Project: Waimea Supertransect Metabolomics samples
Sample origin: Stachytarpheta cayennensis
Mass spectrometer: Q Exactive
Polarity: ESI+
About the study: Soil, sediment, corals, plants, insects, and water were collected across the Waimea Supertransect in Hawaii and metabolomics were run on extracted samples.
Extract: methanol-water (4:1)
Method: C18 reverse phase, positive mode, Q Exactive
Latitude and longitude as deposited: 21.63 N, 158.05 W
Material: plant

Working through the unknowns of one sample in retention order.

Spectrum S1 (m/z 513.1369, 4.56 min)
201.052  5.75 C10H10NaO3+
216.076  7.05
217.047  9.17 C10H10NaO4+
217.082  6.49
229.047  42.90 C11H10NaO4+
231.063  22.20 C11H12NaO4+
243.026  8.11
244.034  66.16 C11H9NaO5+•
245.042  13.76 C11H10NaO5+
247.057  5.88
259.058  4.23 C12H12NaO5+
260.065  30.08 C12H13NaO5+•
261.073  77.98 C12H14NaO5+
275.052  25.34 C12H12NaO6+
276.060  71.14 C12H13NaO6+•
277.069  5.29 C12H14NaO6+
407.145  4.26
419.110  6.85 C22H20NaO7+
420.080  3.95
425.157  5.52 C22H26NaO7+
437.121  28.81 C22H22NaO8+
449.084  61.91
451.137  11.10 C23H24NaO8+
463.098  5.33
469.147  22.72 C23H26NaO9+
481.110  100.00 C23H22NaO10+
495.126  10.69 C24H24NaO10+
513.137  87.60 precursor
Assignment: Likely formula C24H26O11 ([M+Na]+, ion C24H26NaO11+).

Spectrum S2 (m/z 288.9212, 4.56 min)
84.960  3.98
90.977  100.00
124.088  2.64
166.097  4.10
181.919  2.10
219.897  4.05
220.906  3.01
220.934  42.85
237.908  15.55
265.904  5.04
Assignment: Likely inorganic or metal-containing ion.

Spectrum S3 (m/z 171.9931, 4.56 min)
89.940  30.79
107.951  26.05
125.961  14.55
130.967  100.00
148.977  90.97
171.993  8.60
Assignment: Likely inorganic or metal-containing ion.

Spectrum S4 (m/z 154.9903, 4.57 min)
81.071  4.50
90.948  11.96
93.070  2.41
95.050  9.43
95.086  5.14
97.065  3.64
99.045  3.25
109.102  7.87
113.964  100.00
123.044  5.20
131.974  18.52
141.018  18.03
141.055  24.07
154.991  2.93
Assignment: Likely iron adduct ion: FeC4H7N2O+.

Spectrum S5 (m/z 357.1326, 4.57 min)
90.977  3.96
119.049  13.75 C8H7O+
147.044  5.21 C9H7O2+
165.070  2.49
166.077  3.22
181.101  10.25 C14H13+
193.101  2.67
195.080  2.45
209.096  23.66 C15H13O+
220.935  4.60
221.096  2.83
223.075  3.10
237.091  30.62 C16H13O2+
249.091  2.18
260.138  2.11
265.086  44.21 C17H13O3+
269.117  7.46 C17H17O3+
293.081  23.16 C18H13O4+
297.112  12.02 C18H17O4+
325.107  100.00 C19H17O5+
343.117  11.55
Assignment: Likely formula C20H20O6 ([M+H]+, ion C20H21O6+).

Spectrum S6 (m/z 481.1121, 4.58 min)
93.070  18.70 C7H9+
95.086  16.80 C7H11+
97.029  17.76 C5H5O2+
105.070  18.29 C8H9+
107.086  25.54 C8H11+
119.086  24.65 C9H11+
121.102  11.82 C9H13+
123.081  11.80 C8H11O+
133.101  31.59 C10H13+
145.101  14.11 C11H13+
147.081  14.27 C10H11O+
147.117  12.77 C11H15+
149.096  11.88 C10H13O+
157.101  12.56 C12H13+
161.096  36.28 C11H13O+
161.133  12.39 C12H17+
175.148  14.15
179.107  12.29 C11H15O2+
189.164  14.98
199.148  18.04 C15H19+
211.001  35.69
217.159  37.33
231.026  51.03 C10H8NaO5+
235.169  81.25
243.026  30.13 C11H8NaO5+
263.165  11.84
275.053  42.31 C12H12NaO6+
481.112  100.00 precursor
Assignment: Likely formula C23H22O10 ([M+Na]+, ion C23H22NaO10+). A better scan would help confirm this.

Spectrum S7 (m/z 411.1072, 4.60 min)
145.028  3.36
161.023  2.32
173.023  12.33
175.039  2.59
177.055  2.09
187.039  11.96 C11H7O3+
191.034  14.26 C10H7O4+
205.049  100.00 C11H9O4+
206.057  22.05 C11H10O4+•
207.065  19.08 C11H11O4+
219.065  14.21 C12H11O4+
263.070  4.11 C17H11O3+
273.054  3.57
291.065  8.92
319.060  8.97
347.055  4.44
351.086  7.39
379.081  10.55
397.092  6.37 C21H17O8+
411.107  6.88 precursor
Assignment: Ion formula probably C22H19O8+.

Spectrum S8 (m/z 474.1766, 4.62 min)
173.024  8.39
187.040  8.73 C11H7O3+
191.034  8.37 C10H7O4+
191.071  2.80
199.037  4.06
205.049  100.00 C11H9O4+
207.065  21.40 C11H11O4+
219.065  15.21 C12H11O4+
227.031  5.49
228.039  10.63
229.047  12.73
231.062  9.52
232.067  5.97 C5H14NO9+
247.058  3.65
248.062  5.05
251.030  5.22
252.033  5.41
265.069  6.82
266.072  3.92
291.065  6.93
319.060  5.53
335.092  4.35
347.056  3.76
351.088  6.52
379.080  10.49
397.091  8.96
411.108  35.64 C22H19O8+
433.089  4.48
Assignment: Likely formula C24H24O9 ([M+NH4]+, ion C24H28NO9+).

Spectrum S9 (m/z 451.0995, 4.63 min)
124.013  2.30
188.044  2.93
189.053  3.28
202.060  39.38 C10H11NaO3+•
213.016  2.68
214.024  5.00
217.046  6.84
228.040  5.11
229.047  100.00 C11H10NaO4+
244.034  5.68
245.042  65.48 C11H10NaO5+
246.050  23.91 C11H11NaO5+•
247.058  3.95
319.094  32.10 C18H16NaO4+
375.085  4.33 C20H16NaO6+
379.115  14.22
407.110  24.57 C21H20NaO7+
419.072  5.39
419.119  2.68
451.097  32.57 precursor
Assignment: Ion formula probably C22H20NaO9+. A better scan would help confirm this.

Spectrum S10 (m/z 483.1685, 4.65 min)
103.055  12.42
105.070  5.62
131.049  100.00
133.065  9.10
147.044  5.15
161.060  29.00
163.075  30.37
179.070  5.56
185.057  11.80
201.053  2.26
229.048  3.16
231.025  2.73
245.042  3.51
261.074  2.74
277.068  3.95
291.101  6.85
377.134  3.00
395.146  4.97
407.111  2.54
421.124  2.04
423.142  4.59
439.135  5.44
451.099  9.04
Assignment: Fragments with one fitting formula: 133.065 C9H9O+, 105.070 C8H9+, 103.055 C8H7+.

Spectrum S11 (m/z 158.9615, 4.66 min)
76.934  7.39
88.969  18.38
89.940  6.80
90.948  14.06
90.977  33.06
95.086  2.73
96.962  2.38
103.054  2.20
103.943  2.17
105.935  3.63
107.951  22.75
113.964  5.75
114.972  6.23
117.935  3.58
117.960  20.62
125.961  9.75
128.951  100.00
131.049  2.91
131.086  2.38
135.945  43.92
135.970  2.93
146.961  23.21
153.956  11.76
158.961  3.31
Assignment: Likely inorganic or metal-containing ion.

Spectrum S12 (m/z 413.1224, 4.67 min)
91.055  3.65
119.049  3.42
147.044  34.03 C9H7O2+
165.055  11.44 C9H9O3+
175.039  57.57 C10H7O3+
179.070  3.48
193.050  53.86 C10H9O4+
207.065  100.00 C11H11O4+
219.081  2.31
247.075  2.98
275.070  5.68 C18H11O3+
303.065  6.49 C19H11O4+
307.096  4.97
309.112  2.82
335.091  14.22 C20H15O5+
363.086  6.01 C21H15O6+
Assignment: Ion formula probably C22H21O8+.

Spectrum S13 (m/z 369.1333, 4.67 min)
159.044  8.28 C10H7O2+
178.078  2.06
179.085  5.53 C14H11+
181.101  5.67 C14H13+
191.070  15.30 C11H11O3+
193.101  7.07 C15H13+
203.085  2.17
209.096  2.96
221.096  26.12 C16H13O+
231.080  4.28 C17H11O+
249.091  24.89 C17H13O2+
259.076  2.95
277.086  22.19 C18H13O3+
281.116  3.99
291.102  5.18 C19H15O3+
295.096  3.66
309.112  100.00 C19H17O4+
327.085  3.60
337.107  70.85 C20H17O5+
369.133  3.09 precursor
Assignment: Likely formula C21H20O6 ([M+H]+, ion C21H21O6+).

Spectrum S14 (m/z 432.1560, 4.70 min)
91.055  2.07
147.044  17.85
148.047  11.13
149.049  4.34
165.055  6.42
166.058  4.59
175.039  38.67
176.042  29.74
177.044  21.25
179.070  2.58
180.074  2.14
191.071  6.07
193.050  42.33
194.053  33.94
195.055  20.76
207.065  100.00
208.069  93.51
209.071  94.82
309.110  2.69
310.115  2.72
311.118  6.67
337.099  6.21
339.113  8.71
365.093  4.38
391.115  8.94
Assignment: Ion formula probably C22H24NO8+. What was isolated is the M+2 isotope of that ion.

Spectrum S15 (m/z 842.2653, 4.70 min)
147.044  5.00 C9H7O2+
175.039  16.77 C10H7O3+
193.050  17.25 C10H9O4+
207.065  100.00 C11H11O4+
337.107  4.87
Assignment: Ion formula probably C44H44NO16+. Another ion of the same compound would help confirm this.
